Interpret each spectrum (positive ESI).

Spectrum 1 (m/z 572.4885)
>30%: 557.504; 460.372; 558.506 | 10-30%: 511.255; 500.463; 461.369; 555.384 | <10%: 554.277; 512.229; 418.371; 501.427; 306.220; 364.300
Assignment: Ion formula probably C33H66NO6+. A better scan would help confirm this. Observed at 17.9 min.

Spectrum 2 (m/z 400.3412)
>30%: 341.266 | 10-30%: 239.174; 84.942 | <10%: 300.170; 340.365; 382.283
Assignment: Ion formula C23H46NO4+; adduct and structure open. Observed at 18.0 min.

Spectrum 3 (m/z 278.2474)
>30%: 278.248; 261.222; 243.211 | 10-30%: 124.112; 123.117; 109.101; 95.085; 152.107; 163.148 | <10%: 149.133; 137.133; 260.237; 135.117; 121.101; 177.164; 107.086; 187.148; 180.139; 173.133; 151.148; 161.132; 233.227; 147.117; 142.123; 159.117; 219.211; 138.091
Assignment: A weak lead: FA 18:3 amide, C18H31NO, [M+H]+. (p = 0.67). Observed at 17.9 min.
Annotated peaks: 95.085 C7H11+; 107.086 C8H11+; 109.101 C8H13+; 121.101 C9H13+; 123.117 C9H15+; 124.112 C8H14N+; 135.117 C10H15+; 137.133 C10H17+; 138.091 C8H12NO+; 142.123 C8H16NO+; 147.117 C11H15+; 149.133 C11H17+; 151.148 C11H19+; 152.107 C9H14NO+; 161.132 C12H17+; 163.148 C12H19+; 177.164 C13H21+; 180.139 C11H18NO+; 219.211 C16H27+; 233.227 C17H29+; 243.211 C18H27+; 260.237 C18H30N+; 261.222 C18H29O+; 278.248 C18H32NO+ (precursor)

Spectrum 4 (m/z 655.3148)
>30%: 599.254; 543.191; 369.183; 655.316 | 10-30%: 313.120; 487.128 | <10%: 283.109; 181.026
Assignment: Mass differences fit C4H8 to 599.254. Formula candidates: C40H44N2NaO5+ (score 0.19, explains 100%). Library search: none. Observed at 17.2 min.

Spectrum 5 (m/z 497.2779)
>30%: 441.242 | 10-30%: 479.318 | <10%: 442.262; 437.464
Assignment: Ion formula C28H43NaO4P+; adduct and structure open. Another ion of the same compound would help confirm this. Some main peaks are unassigned, so the spectrum may be mixed. Observed at 17.2 min.

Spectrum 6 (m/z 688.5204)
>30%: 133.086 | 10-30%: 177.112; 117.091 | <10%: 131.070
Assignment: Tentatively CCCCCCCCCCCCOCCOCCOCCOCCOCCOCCOCCOCCOCCOCCOCCO or a related isomer (C34H70O12, [M+NH4]+). Likely class: Organooxygen compounds. (p = 0.69). Observed at 17.3 min.
Ranked candidates for C34H70O12 [M+NH4]+: CCCCCCCCCCCCOCCOCCOCCOCCOCCOCCOCCOCCOCCOCCOCCO: 69%; none of these: 31%
Annotated peaks: 117.091 C6H13O2+; 131.070 C6H11O3+; 133.086 C6H13O3+; 177.112 C8H17O4+

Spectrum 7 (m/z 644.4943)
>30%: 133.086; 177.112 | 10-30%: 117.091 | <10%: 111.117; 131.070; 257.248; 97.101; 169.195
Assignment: Tentatively CCCCCCCCCCCCOCCOCCOCCOCCOCCOCCOCCOCCOCCOCCO or a related isomer (C32H66O11, [M+NH4]+). Likely class: Organooxygen compounds. (p = 0.70). Observed at 17.7 min.
Ranked candidates for C32H66O11 [M+NH4]+: CCCCCCCCCCCCOCCOCCOCCOCCOCCOCCOCCOCCOCCOCCO: 70%; none of these: 30%
Annotated peaks: 97.101 C7H13+; 111.117 C8H15+; 117.091 C6H13O2+; 131.070 C6H11O3+; 133.086 C6H13O3+; 169.195 C12H25+; 177.112 C8H17O4+; 257.248 C16H33O2+

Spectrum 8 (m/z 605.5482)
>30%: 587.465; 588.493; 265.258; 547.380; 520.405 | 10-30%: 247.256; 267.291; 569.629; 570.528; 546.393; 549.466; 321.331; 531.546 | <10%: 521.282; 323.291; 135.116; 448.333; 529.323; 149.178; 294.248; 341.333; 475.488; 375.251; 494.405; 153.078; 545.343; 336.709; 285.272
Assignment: Ion formula probably C39H73O4+. Some main peaks are unassigned, so the spectrum may be mixed. Observed at 17.1 min.

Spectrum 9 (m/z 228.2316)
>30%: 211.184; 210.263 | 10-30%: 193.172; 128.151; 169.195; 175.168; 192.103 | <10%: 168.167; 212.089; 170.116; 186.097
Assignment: Ion formula probably C14H30NO+. A better scan would help confirm this. Some main peaks are unassigned, so the spectrum may be mixed. Observed at 17.2 min.

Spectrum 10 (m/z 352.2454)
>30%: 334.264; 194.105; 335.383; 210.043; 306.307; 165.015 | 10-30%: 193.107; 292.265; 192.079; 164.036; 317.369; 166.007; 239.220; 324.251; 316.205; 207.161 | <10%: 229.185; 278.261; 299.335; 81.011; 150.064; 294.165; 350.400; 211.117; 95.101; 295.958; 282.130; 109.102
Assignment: Ion formula probably C18H35NNaO4+. A better scan would help confirm this. Some main peaks are unassigned, so the spectrum may be mixed. Observed at 18.1 min.

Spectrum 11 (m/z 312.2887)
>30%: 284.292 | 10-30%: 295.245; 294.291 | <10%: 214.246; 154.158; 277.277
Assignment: Ion formula C19H38NO2+; adduct and structure open. A better scan would help confirm this. Observed at 17.8 min.

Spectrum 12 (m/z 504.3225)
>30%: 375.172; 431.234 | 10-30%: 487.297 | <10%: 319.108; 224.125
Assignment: Ion formula probably C29H47NO4P+. (p = 0.59). Observed at 17.3 min.
Ranked candidates for C29H43O4P [M+NH4]+: CC(C)(C)c1cc2c(c(C(C)(C)C)c1)OP(=O)(O)Oc1c(cc(C(C)(C)C)cc1C(C)(C)C)C2: 47%; none of these: 53%
Annotated peaks: 375.172 C21H28O4P+; 431.234 C25H36O4P+; 487.297 C29H44O4P+

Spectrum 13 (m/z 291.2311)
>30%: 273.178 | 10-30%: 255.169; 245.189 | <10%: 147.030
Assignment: Ion formula C19H31O2+; adduct and structure open. A better scan would help confirm this. Some main peaks are unassigned, so the spectrum may be mixed. Observed at 18.0 min.

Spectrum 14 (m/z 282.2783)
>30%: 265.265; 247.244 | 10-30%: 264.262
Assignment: Ion formula probably C18H36NO+. Some main peaks are unassigned, so the spectrum may be mixed. Observed at 17.8 min.

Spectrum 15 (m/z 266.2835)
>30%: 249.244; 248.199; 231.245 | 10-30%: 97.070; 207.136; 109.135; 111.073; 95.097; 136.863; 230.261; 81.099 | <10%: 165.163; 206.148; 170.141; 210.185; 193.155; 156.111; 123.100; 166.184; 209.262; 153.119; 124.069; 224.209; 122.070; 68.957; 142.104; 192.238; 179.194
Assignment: Ion formula probably C18H36N+. Some main peaks are unassigned, so the spectrum may be mixed. Observed at 17.7 min.

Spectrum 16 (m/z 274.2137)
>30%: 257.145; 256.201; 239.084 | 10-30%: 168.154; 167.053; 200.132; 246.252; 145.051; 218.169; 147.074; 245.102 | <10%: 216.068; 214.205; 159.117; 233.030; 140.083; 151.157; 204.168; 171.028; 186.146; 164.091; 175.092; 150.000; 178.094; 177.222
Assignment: Ion formula C16H29NNaO+; adduct and structure open. Another ion of the same compound would help confirm this. Some main peaks are unassigned, so the spectrum may be mixed. Observed at 17.8 min.

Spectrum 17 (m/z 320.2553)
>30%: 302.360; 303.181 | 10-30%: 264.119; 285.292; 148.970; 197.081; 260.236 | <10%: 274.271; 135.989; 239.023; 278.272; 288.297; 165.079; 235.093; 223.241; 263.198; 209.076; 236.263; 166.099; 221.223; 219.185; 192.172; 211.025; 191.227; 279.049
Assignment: Ion formula C18H35NNaO2+; adduct and structure open. Another ion of the same compound would help confirm this. Some main peaks are unassigned, so the spectrum may be mixed. Observed at 17.1 min.

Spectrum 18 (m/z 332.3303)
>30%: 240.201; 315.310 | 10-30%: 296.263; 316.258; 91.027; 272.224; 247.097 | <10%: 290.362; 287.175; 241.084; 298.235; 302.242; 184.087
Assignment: Ion formula C23H42N+; adduct and structure open. A better scan would help confirm this. Some main peaks are unassigned, so the spectrum may be mixed. Observed at 17.7 min.

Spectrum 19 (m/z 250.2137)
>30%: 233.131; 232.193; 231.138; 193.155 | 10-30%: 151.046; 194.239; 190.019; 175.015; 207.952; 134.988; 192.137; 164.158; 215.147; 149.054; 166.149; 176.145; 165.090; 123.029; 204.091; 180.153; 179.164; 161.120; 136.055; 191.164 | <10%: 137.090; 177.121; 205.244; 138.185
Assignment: Ion formula probably C14H29NNaO+. Another ion of the same compound would help confirm this. Some main peaks are unassigned, so the spectrum may be mixed. Observed at 17.7 min.

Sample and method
Organism: Homo sapiens
Acquired on: LTQ Orbitrap Velos
Study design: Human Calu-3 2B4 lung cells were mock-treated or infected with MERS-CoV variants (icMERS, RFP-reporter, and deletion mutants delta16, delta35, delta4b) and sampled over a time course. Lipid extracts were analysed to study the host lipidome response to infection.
This injection: time: 12 hours; treatment: MERS-CoV delta4b mutant infection; method: lipidomics, positive mode; material: Calu-3 2B4 cells
Project: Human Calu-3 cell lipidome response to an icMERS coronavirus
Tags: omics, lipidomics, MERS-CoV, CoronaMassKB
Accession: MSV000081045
